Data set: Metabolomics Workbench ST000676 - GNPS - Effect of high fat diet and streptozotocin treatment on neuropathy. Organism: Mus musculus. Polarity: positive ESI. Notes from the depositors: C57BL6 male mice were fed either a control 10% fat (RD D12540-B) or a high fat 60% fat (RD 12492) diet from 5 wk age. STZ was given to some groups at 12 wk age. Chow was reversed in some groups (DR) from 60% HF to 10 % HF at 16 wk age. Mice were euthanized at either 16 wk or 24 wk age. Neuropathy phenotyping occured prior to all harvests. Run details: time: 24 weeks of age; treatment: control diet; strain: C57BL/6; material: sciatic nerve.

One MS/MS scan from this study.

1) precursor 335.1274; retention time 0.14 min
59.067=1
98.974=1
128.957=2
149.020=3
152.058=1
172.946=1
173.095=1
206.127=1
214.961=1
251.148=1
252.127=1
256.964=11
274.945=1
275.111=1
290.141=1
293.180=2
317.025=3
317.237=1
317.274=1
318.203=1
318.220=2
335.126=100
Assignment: Tentative composition C19H20NaO4+. This ion alone may not settle the call.
